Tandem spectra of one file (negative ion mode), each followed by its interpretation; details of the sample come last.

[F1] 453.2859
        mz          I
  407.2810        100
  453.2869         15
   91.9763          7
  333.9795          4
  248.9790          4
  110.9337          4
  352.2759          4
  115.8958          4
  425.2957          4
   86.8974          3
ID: Tentative composition C25H41O7-. tR 1.0 min. Energy setting: 53.
Peak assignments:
  407.2810 C24H39O5- (loss of CH2O2)
  453.2869 C25H41O7- (precursor)

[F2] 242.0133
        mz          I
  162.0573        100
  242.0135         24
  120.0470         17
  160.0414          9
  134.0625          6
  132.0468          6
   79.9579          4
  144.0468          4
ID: Ion C9H8NO5S-, likely [M-H]- of C9H9NO5S; structure open. Class: Organic sulfuric acids and derivatives. tR 1.1 min. Energy setting: 53.
Peak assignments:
  132.0468 C8H6NO-
  134.0625 C8H8NO-
  160.0414 C9H6NO2- (loss of H2O3S)
  162.0573 C9H8NO2- (loss of SO3)
  242.0135 C9H8NO5S- (precursor)
Chance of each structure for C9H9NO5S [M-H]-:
  O=C1CCc2c(cccc2OS(=O)(=O)O)N1 (in silico): 0.14
  O=C1CCc2cccc(OS(=O)(=O)O)c2N1 (in silico): 0.03
  none of these: 0.83

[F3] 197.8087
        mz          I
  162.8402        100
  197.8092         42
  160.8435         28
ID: Likely inorganic or metal-containing ion. A better scan would help confirm this. tR 1.1 min. Energy setting: 53.

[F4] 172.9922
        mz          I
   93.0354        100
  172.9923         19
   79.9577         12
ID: Ion C6H5O4S-, likely [M-H]- of C6H6O4S; structure open. tR 1.1 min. Energy setting: 53.
Peak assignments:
  93.0354 C6H5O- (loss of SO3)
  172.9923 C6H5O4S- (precursor)
Chance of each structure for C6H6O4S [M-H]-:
  O-phenolsulfonic acid, O=S(=O)(O)c1ccccc1O: 0.20
  Phenylsulfate, O=S(=O)(O)Oc1ccccc1: 0.18
  Phenolsulfonic acid, O=S(=O)(O)c1ccc(O)cc1: 0.09
  m-Phenolsulfonic acid, O=S(=O)(O)c1cccc(O)c1: 0.09
  4-oxocyclohexa-1,5-diene-1-sulfonic acid, O=C1C=CC(S(=O)(=O)O)=CC1: 0.08
  none of these: 0.36

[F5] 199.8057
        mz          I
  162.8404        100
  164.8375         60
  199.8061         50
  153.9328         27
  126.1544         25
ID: Likely inorganic or metal-containing ion. tR 1.1 min. Energy setting: 53.

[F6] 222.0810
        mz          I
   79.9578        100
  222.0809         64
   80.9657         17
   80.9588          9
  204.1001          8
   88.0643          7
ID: Tentative composition C8H16NO4S-. tR 1.1 min. Energy setting: 53.
Peak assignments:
  80.9657 HO3S-
  222.0809 C8H16NO4S- (precursor)

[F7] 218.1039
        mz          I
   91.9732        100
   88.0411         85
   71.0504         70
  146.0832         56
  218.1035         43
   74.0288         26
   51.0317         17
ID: Ion C9H16NO5-, likely [M-H]- of C9H17NO5; structure open. tR 1.1 min. Energy setting: 53.
Peak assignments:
  71.0504 C4H7O-
  88.0411 C3H6NO2-
  146.0832 C6H12NO3- (loss of C3H4O2)
  218.1035 C9H16NO5- (precursor)
Chance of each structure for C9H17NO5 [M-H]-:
  pantothenic acid, CC(C)(CO)C(O)C(=O)NCCC(=O)O: 0.16
  none of these: 0.84

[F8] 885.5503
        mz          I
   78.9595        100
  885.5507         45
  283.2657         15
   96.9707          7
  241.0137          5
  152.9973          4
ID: Probably PI 38:4, C47H83O13P, as [M-H]-. tR 1.1 min. Energy setting: 53.
Peak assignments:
  78.9595 O3P-
  96.9707 H2O4P-
  283.2657 C18H35O2-
  885.5507 C47H82O13P- (precursor)

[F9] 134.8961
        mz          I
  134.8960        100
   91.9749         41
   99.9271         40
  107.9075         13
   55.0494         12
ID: Likely inorganic or metal-containing ion. tR 1.1 min. Energy setting: 53.

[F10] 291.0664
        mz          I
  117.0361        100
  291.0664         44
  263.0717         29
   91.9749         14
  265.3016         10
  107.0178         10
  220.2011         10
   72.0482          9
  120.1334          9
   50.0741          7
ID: Likely Polyporic acid, O=C1C(O)=C(c2ccccc2)C(=O)C(O)=C1c1ccccc1 (C18H12O4, [M-H]-). Much of the strong signal is not assigned to this ion. tR 1.1 min. Energy setting: 53.

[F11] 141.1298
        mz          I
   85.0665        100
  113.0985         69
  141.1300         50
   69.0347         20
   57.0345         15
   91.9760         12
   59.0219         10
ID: Neutral losses: C2H4 to 113.0985. Formula: undetermined. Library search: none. tR 1.2 min. Energy setting: 53.

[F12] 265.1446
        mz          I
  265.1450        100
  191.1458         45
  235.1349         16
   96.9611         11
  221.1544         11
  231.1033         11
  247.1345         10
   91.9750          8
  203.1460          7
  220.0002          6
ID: Composition C15H21O4-; not identified further. A better scan would help confirm this. tR 1.2 min. Energy setting: 53.

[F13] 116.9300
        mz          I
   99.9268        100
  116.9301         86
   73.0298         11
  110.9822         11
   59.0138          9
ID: Likely inorganic or metal-containing ion. The spectrum may be mixed. tR 1.2 min. Energy setting: 53.

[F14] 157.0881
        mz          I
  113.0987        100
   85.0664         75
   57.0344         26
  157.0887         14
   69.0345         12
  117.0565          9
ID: Tentative composition C8H13O3-. tR 1.3 min. Energy setting: 53.
Peak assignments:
  57.0344 C3H5O-
  69.0345 C4H5O- (loss of C4H8O2)
  85.0664 C5H9O- (loss of C3H4O2)
  117.0565 C5H9O3- (loss of C3H4)
  157.0887 C8H13O3- (precursor)
Chance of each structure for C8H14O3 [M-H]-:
  3-Oxooctanoic acid, CCCCCC(=O)CC(=O)O: 0.09
  3-Oxovalproic acid, CCCC(C(=O)O)C(=O)CC: 0.04
  none of these: 0.87

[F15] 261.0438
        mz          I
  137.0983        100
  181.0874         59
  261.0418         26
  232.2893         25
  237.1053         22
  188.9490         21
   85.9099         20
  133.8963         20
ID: Tentative composition C10H13O6S-. A better scan would help confirm this. tR 1.3 min. Energy setting: 53.
Peak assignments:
  137.0983 C9H13O-
  181.0874 C10H13O3- (loss of SO3)
  261.0418 C10H13O6S- (precursor)

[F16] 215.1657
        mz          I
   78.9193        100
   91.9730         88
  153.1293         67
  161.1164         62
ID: Tentative composition C12H23O3-. A better scan would help confirm this. Much of the strong signal is not assigned to this ion. The spectrum may be mixed. tR 1.3 min. Energy setting: 53.

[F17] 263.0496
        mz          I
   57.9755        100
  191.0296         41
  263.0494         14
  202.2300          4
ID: Ion C12H11N2O3S-, likely [M-H]- of C12H12N2O3S; structure open. A better scan would help confirm this. tR 1.3 min. Energy setting: 53.
Peak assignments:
  57.9755 CNS-
  191.0296 C9H7N2OS- (loss of C3H4O2)
  263.0494 C12H11N2O3S- (precursor)
Chance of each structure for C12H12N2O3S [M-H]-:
  O=C(O)CCC1NC(=S)N(c2ccccc2)C1=O: 0.18
  none of these: 0.82

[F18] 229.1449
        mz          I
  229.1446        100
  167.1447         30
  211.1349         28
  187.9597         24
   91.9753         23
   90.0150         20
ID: Tentative composition C12H21O4-. A better scan would help confirm this. tR 1.3 min. Energy setting: 53.

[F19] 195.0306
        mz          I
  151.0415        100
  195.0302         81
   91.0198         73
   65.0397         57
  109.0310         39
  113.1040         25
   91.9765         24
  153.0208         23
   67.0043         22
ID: Neutral losses: C2H2O to 153.0208, CO2 to 151.0415, C3H2O3 to 109.0310. Formula candidates: C6H8FO6-, score 0.32. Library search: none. tR 1.3 min. Energy setting: 53.

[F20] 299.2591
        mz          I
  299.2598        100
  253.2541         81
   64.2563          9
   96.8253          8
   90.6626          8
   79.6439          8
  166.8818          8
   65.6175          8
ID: Composition C18H35O3-; not identified further. Class: Fatty Acyls. A better scan would help confirm this. tR 1.3 min. Energy setting: 53.
Peak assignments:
  253.2541 C17H33O- (loss of CH2O2)
  299.2598 C18H35O3- (precursor)

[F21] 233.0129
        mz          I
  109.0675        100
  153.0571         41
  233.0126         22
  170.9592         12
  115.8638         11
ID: Tentative composition C8H9O6S-. A better scan would help confirm this. Much of the strong signal is not assigned to this ion. tR 1.4 min. Energy setting: 53.

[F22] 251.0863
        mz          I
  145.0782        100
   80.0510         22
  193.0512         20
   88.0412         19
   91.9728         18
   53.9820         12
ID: Formula: undetermined. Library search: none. tR 1.4 min. Energy setting: 53.

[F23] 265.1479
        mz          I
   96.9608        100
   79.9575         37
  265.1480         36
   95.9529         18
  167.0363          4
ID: Likely Dodecyl sulfate, CCCCCCCCCCCCOS(=O)(=O)O or a close isomer (C12H26O4S, [M-H]-). tR 1.4 min. Energy setting: 53.
Peak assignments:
  96.9608 HO4S-
  265.1480 C12H25O4S- (precursor)
Chance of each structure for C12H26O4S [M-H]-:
  Dodecyl sulfate, CCCCCCCCCCCCOS(=O)(=O)O: 0.46
  none of these: 0.54

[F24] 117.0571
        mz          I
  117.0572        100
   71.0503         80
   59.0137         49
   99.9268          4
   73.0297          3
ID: Formula: undetermined. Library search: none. tR 1.4 min. Energy setting: 53.

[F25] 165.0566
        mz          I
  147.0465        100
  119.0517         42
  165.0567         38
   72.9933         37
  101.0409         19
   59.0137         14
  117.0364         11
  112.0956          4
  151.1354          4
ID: Neutral losses: H2O to 147.0465, CH2O2 to 119.0517, CH2O2 + H2O to 101.0409. Formula: undetermined. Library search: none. tR 1.4 min. Energy setting: 53.

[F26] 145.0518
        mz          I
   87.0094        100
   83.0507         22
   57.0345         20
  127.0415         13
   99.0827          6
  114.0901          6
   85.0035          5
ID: Tentative composition C6H9O4-. tR 1.4 min. Energy setting: 53.
Peak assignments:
  57.0345 C3H5O- (loss of C3H4O3)
  83.0507 C5H7O- (loss of CH2O3)
  87.0094 C3H3O3- (loss of C3H6O)

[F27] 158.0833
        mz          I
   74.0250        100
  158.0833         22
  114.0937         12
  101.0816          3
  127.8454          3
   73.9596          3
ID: Tentative composition C7H12NO3-. tR 1.4 min. Energy setting: 53.
Peak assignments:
  74.0250 C2H4NO2- (loss of C5H8O)
  114.0937 C6H12NO- (loss of CO2)
  158.0833 C7H12NO3- (precursor)
Chance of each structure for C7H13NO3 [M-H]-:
  Isovalerylglycine, CC(C)CC(=O)NCC(=O)O: 0.16
  2-methylbutyrylglycine, CCC(C)C(=O)NCC(=O)O: 0.10
  none of these: 0.74

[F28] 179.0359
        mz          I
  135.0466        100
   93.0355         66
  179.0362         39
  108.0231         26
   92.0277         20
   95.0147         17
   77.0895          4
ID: Ion C9H7O4-, likely [M-H]- of C9H8O4; structure open. tR 1.4 min. Energy setting: 53.

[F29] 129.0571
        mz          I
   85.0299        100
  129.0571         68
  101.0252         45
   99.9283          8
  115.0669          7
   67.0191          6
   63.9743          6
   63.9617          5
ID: Neutral losses: C2H4 to 101.0252. Formula: undetermined. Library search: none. tR 1.5 min. Energy setting: 53.

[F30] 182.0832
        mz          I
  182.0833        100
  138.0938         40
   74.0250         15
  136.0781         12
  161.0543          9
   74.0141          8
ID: Neutral losses: CO2 to 138.0938, CH2O2 to 136.0781. Formula: undetermined. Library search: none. tR 1.5 min. Energy setting: 53.

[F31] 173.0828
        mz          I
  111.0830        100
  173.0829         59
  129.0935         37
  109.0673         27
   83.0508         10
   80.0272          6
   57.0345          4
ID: Neutral losses: CO2 to 129.0935, CH2O2 + H2O to 109.0673. Formula: undetermined. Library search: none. tR 1.5 min. Energy setting: 53.

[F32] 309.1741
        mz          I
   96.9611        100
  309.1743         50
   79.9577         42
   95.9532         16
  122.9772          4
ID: Ion C14H29O5S-, likely [M-H]- of C14H30O5S; structure open. Class: Organic sulfuric acids and derivatives. tR 1.5 min. Energy setting: 53.
Peak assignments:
  96.9611 HO4S-
  309.1743 C14H29O5S- (precursor)
Chance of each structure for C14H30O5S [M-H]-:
  C12-ae1s (tentative), CCCCCCCCCCCCOCCOS(=O)(=O)O: 0.30
  none of these: 0.70

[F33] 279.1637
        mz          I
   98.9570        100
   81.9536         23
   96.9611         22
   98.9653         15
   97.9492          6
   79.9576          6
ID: Likely inorganic or metal-containing ion. tR 1.5 min. Energy setting: 53.

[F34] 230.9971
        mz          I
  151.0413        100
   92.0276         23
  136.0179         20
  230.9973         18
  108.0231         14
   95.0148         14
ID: Tentative composition C8H7O6S-. tR 1.5 min. Energy setting: 53.
Peak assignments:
  92.0276 C6H4O-•
  95.0148 C5H3O2-
  136.0179 C7H4O3-•
  151.0413 C8H7O3- (loss of SO3)
  230.9973 C8H7O6S- (precursor)
Chance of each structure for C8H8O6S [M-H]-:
  methyl-4-hydroxybenzoate O-sulfate, COC(=O)c1ccc(OS(=O)(=O)O)cc1: 0.22
  Vanillin-4-sulfate, COc1cc(C=O)ccc1OS(=O)(=O)O: 0.04
  none of these: 0.74

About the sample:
Organism: Rattus norvegicus
Mass spectrometer: Thermo Q Exactive Orbitrap
Study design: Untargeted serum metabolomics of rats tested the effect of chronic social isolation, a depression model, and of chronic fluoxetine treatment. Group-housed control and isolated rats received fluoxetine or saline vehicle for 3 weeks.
Run details: health: chronic social isolation (depression model); treatment: vehicle (saline); time: 3 weeks treatment; material: serum; group: Chronic social isolation
Data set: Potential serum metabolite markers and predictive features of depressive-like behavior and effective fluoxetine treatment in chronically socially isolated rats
